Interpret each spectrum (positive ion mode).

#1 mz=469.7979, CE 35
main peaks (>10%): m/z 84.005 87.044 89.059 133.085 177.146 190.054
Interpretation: Tentative composition C13H8Br3NNaO2+. Much of the strong signal is not assigned to this ion. tR 6.7 min.

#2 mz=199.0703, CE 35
other peaks (<10%): m/z 72.044 [C3H6NO+] 83.085 [C6H11+] 87.989 91.054 [C7H7+]
main peaks (>10%): m/z 68.049 [C4H6N+] 74.096 86.060 [C4H8NO+] 100.075 [C5H10NO+] 114.054 [C5H8NO2+] 142.049 [C6H8NO3+]
Interpretation: Ion formula C8H11N2O4+; adduct and structure open. The spectrum may be mixed. tR 6.7 min.

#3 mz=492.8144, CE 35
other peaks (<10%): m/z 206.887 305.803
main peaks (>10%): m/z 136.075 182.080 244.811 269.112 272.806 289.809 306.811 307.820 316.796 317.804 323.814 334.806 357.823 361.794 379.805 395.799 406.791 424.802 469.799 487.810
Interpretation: Reads as inorganic or metal-containing ion. tR 6.7 min.

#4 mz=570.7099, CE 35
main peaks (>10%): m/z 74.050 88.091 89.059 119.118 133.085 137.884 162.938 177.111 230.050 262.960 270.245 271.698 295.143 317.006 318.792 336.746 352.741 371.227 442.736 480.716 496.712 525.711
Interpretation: Reads as inorganic or metal-containing ion. A better scan would help confirm this. tR 6.7 min.

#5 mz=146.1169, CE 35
main peaks (>10%): m/z 60.080 [C3H10N+] 87.044 [C4H7O2+] 146.117 [precursor]
Interpretation: Tentatively Deoxycarnitine, C[N+](C)(C)CCCC(=O)O (C7H16NO2, [M]+). tR 6.7 min.
Possible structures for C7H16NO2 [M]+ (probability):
- Deoxycarnitine, C[N+](C)(C)CCCC(=O)O, p=67%
- Acetylcholine, CC(=O)OCC[N+](C)(C)C, p=16%
- something else, p=17%

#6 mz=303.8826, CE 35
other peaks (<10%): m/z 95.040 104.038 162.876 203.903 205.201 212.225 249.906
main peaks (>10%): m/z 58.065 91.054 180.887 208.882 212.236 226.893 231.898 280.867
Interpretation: Reads as inorganic or metal-containing ion. tR 6.7 min.

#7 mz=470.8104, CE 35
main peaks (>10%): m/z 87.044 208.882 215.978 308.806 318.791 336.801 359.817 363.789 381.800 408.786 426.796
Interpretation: Reads as inorganic or metal-containing ion. tR 6.7 min.

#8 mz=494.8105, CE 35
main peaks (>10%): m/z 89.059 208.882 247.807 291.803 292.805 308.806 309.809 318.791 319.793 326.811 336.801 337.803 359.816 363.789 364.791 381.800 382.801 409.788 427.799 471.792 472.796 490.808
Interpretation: Reads as inorganic or metal-containing ion. tR 6.7 min.

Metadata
Organism or sample type: Homo sapiens
Acquired on: Obitrap ID-X Tribrid
Clinical group: deceased body donor
Material: tibial bone
Time: 872 days post-mortem
Decomposition stage: Skeletonised
Method: HILIC, positive ESI, metabolomics
Dataset: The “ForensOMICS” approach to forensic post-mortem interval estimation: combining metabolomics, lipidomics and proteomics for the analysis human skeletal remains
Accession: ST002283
